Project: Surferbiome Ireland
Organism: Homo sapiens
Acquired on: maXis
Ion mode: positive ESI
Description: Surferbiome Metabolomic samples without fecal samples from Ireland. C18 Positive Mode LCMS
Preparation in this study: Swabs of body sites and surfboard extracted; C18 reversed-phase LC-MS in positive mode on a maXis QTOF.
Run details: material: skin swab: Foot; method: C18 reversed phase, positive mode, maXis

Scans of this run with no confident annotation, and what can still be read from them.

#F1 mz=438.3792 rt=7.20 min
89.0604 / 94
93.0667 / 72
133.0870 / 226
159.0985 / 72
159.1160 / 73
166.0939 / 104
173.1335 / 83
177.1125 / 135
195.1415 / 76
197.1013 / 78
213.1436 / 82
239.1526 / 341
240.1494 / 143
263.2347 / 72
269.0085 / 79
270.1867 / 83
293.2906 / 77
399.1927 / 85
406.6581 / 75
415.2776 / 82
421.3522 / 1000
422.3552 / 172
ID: Mass differences fit NH3 to 421.3522. By mass alone: 173.1335 C13H17+, 159.1160 C12H15+, 89.0604 C4H9O2+.

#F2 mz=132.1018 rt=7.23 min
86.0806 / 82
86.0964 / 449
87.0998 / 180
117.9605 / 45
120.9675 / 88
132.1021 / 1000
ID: Likely formula C6H13NO2 ([M+H]+, ion C6H14NO2+). Class: Carboxylic acids and derivatives. (p = 0.87).
Ranked candidates for C6H13NO2 [M+H]+: Leucine, CC(C)CC(N)C(=O)O 0.26; Isoleucine, CCC(C)C(N)C(=O)O 0.04; none of these 0.70
Peaks: 132.1021 C6H14NO2+ (precursor); 86.0964 C5H12N+ (loss of CH2O2)

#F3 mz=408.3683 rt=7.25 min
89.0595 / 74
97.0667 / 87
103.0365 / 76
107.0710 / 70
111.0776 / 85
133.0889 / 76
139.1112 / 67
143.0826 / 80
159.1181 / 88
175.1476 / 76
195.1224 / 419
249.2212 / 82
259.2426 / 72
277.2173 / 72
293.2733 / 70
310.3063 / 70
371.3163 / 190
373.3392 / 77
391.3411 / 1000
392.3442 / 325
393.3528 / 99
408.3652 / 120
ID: Tentative composition C22H50NO5+. A better scan would help confirm this. (p = 0.72).
Ranked candidates for C22H46O5 [M+NH4]+: 2-[2-[2-(2-tetradecoxyethoxy)ethoxy]ethoxy]ethanol, CCCCCCCCCCCCCCOCCOCCOCCOCCO 0.24; none of these 0.76
Peaks: 408.3652 C22H50NO5+ (precursor); 391.3411 C22H47O5+ (loss of NH3); 195.1224 C8H19O5+; 175.1476 C13H19+; 139.1112 C9H15O+; 107.0710 C4H11O3+

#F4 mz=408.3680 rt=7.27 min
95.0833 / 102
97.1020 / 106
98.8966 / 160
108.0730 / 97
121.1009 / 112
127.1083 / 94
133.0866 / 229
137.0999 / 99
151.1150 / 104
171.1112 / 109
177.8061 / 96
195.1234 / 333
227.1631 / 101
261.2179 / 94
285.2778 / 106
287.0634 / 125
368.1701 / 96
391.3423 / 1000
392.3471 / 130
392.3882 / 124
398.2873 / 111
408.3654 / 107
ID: Tentative composition C22H50NO5+. A better scan would help confirm this. (p = 0.72).
Ranked candidates for C22H46O5 [M+NH4]+: 2-[2-[2-(2-tetradecoxyethoxy)ethoxy]ethoxy]ethanol, CCCCCCCCCCCCCCOCCOCCOCCOCCO 0.24; none of these 0.76
Peaks: 408.3654 C22H50NO5+ (precursor); 391.3423 C22H47O5+ (loss of NH3); 195.1234 C8H19O5+; 121.1009 C9H13+; 97.1020 C7H13+

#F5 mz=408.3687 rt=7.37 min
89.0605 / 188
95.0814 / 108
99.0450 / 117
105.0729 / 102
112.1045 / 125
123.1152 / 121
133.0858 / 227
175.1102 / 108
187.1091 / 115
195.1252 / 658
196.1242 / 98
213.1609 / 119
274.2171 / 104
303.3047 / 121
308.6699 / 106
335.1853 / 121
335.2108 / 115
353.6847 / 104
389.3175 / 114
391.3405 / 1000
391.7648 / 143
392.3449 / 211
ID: Tentative composition C22H50NO5+.

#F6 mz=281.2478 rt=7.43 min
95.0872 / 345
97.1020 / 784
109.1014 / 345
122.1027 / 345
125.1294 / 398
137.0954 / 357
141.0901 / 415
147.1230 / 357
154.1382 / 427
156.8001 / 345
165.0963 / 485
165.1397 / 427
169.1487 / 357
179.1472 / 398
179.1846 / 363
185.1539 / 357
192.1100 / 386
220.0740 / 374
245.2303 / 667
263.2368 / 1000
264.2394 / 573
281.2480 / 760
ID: Ion formula C18H33O2+; adduct and structure open. Much of the strong signal is not assigned to this ion.

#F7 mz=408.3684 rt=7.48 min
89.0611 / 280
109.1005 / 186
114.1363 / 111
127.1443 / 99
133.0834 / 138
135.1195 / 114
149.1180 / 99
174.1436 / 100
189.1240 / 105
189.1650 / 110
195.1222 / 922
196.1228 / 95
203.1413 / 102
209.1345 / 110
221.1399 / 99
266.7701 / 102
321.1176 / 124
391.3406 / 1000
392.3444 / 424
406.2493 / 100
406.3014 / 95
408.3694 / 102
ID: Tentative composition C22H50NO5+. (p = 0.69).
Ranked candidates for C22H46O5 [M+NH4]+: 2-[2-[2-(2-tetradecoxyethoxy)ethoxy]ethoxy]ethanol, CCCCCCCCCCCCCCOCCOCCOCCOCCO 0.38; none of these 0.62
Peaks: 408.3694 C22H50NO5+ (precursor); 391.3406 C22H47O5+ (loss of NH3); 195.1222 C8H19O5+; 149.1180 C7H17O3+; 109.1005 C8H13+

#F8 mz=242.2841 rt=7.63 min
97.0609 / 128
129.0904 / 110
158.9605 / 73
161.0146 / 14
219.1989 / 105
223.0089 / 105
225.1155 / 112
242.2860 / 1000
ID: Tentative composition C16H36N+.

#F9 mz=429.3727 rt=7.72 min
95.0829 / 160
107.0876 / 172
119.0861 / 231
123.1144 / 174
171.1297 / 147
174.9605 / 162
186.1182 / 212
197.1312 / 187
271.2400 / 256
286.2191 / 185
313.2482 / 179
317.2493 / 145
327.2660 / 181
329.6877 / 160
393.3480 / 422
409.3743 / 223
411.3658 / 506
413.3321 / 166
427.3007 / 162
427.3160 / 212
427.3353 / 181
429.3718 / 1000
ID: Tentative composition C29H49O2+. A better scan would help confirm this. Much of the strong signal is not assigned to this ion.

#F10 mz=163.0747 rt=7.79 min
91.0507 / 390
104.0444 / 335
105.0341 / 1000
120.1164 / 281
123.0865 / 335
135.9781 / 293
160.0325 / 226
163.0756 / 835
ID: Tentative composition C10H11O2+. A better scan would help confirm this.

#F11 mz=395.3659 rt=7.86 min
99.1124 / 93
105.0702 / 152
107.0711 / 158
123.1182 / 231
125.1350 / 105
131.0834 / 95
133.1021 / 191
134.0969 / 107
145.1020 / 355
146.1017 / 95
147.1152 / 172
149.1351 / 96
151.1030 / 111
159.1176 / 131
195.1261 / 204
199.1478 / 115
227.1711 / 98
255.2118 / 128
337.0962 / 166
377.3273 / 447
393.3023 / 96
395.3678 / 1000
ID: By mass alone: 159.1176 C12H15+, 145.1020 C11H13+, 134.0969 C9H12N+, 133.1021 C10H13+, 107.0711 C4H11O3+, 105.0702 C8H9+.

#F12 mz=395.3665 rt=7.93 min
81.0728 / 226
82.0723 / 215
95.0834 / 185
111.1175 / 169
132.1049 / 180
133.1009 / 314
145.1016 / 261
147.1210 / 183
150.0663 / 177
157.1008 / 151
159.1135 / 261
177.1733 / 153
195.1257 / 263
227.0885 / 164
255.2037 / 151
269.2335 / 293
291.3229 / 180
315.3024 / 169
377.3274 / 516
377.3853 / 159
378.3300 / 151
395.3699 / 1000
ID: Tentative formulas, best first: C24H47N2O2+ (50% of fragment height). By mass alone: 157.1008 C12H13+, 145.1016 C11H13+, 133.1009 C10H13+, 111.1175 C8H15+.

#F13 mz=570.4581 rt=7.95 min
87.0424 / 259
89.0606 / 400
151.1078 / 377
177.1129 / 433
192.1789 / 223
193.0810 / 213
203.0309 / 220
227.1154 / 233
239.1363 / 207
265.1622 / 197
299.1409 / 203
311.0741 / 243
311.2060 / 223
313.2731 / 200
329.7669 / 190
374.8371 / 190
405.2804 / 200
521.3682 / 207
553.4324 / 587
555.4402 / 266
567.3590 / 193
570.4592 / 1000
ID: Tentative composition C29H64NO9+. The call may need more than this one scan.

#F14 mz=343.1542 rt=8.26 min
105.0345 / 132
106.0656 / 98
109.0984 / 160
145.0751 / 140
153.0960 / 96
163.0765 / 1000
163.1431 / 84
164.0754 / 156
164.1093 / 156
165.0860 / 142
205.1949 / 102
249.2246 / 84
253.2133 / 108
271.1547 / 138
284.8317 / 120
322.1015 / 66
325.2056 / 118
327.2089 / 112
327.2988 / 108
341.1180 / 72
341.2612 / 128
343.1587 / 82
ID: Ion formula C20H23O5+; adduct and structure open. Much of the strong signal is not assigned to this ion.

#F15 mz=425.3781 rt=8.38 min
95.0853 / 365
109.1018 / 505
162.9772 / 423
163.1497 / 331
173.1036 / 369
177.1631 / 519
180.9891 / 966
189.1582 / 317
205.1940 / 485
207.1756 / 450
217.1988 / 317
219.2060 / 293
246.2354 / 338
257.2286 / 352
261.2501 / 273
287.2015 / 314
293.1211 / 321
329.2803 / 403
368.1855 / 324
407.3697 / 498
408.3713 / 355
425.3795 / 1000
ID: Ion formula C30H49O+; adduct and structure open. Much of the strong signal is not assigned to this ion.
